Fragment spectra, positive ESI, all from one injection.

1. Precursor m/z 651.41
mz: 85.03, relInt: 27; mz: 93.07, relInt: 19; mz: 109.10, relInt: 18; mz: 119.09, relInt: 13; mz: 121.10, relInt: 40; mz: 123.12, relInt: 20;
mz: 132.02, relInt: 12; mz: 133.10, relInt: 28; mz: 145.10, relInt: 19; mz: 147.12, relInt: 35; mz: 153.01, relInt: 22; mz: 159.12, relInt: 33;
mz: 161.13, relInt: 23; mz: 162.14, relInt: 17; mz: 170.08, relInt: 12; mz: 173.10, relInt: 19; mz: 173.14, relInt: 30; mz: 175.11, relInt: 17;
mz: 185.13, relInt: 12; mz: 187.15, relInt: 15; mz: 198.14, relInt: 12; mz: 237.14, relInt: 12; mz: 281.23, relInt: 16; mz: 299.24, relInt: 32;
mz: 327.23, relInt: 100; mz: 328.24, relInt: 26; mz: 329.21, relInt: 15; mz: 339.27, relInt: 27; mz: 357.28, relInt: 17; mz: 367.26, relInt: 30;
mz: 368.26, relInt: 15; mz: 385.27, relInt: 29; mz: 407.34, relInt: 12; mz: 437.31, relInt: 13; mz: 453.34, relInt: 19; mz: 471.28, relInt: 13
Ion formula probably C36H59O10+. Retention time: 174 s.

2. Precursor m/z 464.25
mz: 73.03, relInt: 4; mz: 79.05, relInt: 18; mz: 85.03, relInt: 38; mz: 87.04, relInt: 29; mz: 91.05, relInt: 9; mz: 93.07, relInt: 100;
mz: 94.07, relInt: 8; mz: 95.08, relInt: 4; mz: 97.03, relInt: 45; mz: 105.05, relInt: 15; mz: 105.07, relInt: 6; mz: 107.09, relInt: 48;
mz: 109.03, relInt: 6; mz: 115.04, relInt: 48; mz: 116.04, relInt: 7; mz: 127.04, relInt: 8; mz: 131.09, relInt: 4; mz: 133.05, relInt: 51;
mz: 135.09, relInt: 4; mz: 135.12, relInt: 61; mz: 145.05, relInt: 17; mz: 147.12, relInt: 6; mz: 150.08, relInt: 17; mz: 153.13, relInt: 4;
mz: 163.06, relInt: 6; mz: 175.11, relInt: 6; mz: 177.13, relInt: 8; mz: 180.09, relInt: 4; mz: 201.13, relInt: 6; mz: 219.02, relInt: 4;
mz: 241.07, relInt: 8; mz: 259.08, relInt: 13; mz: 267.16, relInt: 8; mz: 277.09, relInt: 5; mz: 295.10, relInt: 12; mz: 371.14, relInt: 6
Tentatively CC1(C)C2C=C(COC3OC(COC4OCC(O)(CO)C4O)C(O)C(O)C3O)CC1C2 or a related isomer (C21H34O10, [M+NH4]+). Retention time: 155 s.
Ranked candidates for C21H34O10 [M+NH4]+: CC1(C)C2CC=C(COC3OC(COC4OCC(O)(CO)C4O)C(O)C(O)C3O)C1C2 0.07 | CC1(C)C2CC=C(COC3OC(COC4OC(CO)C(O)C4O)C(O)C(O)C3O)C1C2 0.06 | CC1(C)C2C=C(COC3OC(COC4OCC(O)(CO)C4O)C(O)C(O)C3O)CC1C2 0.06 | CC1(C)C2CC=C(COC3OC(COC4OCC(O)C(O)C4O)C(O)C(O)C3O)C1C2 0.05 | none of these 0.76

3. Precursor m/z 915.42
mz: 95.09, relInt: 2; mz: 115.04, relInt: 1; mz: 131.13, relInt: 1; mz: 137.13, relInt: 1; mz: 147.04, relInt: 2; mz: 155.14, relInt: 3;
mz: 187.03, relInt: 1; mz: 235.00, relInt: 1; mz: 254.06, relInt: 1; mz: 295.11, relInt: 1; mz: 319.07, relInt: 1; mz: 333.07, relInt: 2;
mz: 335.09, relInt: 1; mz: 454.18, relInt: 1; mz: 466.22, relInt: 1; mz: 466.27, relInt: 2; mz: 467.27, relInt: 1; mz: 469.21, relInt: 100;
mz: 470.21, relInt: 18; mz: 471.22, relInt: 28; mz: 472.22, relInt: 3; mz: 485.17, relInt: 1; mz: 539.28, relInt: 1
Likely formula C21H34O10 ([2M+Na]+, ion C42H68NaO20+). Another ion of the same compound would help confirm this. Retention time: 157 s.

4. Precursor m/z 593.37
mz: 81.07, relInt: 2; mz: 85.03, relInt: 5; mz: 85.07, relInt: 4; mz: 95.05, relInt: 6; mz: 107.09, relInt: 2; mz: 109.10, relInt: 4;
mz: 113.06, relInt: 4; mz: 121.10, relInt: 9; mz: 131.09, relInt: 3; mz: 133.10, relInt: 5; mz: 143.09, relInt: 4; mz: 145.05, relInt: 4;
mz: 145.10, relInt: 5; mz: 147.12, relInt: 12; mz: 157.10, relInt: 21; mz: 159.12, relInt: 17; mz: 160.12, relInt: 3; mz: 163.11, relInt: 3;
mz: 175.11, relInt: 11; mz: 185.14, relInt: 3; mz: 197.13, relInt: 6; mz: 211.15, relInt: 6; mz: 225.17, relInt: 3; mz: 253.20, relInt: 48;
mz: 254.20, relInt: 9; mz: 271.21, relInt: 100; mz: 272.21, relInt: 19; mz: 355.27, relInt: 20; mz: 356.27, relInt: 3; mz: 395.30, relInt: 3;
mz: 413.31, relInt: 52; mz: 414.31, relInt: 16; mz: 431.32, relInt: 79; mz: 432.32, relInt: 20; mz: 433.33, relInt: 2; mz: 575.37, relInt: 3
Tentatively CC1C2C(CC3C4CC=C5CC(O)CCC5(C)C4CCC32C)OC12CCC(C)(COC1OC(CO)C(O)C(O)C1O)O2 or a related isomer (C33H52O9, [M+H]+). Retention time: 164 s.

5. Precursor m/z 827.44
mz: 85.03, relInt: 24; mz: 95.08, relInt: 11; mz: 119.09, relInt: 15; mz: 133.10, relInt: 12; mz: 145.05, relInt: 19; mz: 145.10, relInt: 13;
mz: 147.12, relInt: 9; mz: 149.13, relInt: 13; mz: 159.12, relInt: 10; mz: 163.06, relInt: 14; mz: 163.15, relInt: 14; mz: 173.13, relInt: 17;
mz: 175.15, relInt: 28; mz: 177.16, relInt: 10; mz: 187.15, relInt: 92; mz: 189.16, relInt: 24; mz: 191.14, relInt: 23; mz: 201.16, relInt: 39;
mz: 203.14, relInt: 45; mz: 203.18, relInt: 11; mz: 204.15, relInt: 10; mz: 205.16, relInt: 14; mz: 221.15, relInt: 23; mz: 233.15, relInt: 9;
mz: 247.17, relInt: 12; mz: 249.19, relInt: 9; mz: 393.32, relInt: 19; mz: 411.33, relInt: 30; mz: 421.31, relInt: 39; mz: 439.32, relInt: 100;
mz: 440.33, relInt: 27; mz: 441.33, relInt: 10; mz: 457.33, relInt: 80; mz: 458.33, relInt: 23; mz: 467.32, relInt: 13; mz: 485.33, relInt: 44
Likely CC1CCC2(C(=O)OC3OC(COC4OC(CO)C(O)C(O)C4O)C(O)C(O)C3O)CCC3(C)C(=CCC4C5(C)CCC(O)C(C)(C(=O)O)C5CCC43C)C2C1(C)O or a close isomer (C42H66O16, [M+H]+). Retention time: 162 s.
Ranked candidates for C42H66O16 [M+H]+: CC1CCC2(C(=O)OC3OC(COC4OC(CO)C(O)C(O)C4O)C(O)C(O)C3O)CCC3(C)C(=CCC4C5(C)CCC(O)C(C)(C(=O)O)C5CCC43C)C2C1(C)O 0.20 | 3-Glu-28-Glu Medicagenic acid (NMR), CC1(C)CCC2(C(=O)OC3OC(CO)C(O)C(O)C3O)CCC3(C)C(=CCC4C5(C)CC(O)C(OC6OC(CO)C(O)C(O)C6O)C(C)(C(=O)O)C5CCC43C)C2C1 0.08 | CC1(C)CCC2(C(=O)OC3OC(COC4OC(CO)C(O)C(O)C4O)C(O)C(O)C3O)C(O)CC3(C)C(=CCC4C5(C)CCC(O)C(C)(C(=O)O)C5CCC43C)C2C1 0.05 | none of these 0.67

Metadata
Mass spectrometer: Maxis II HD Bruker q-TOF
Run type: standard
Project: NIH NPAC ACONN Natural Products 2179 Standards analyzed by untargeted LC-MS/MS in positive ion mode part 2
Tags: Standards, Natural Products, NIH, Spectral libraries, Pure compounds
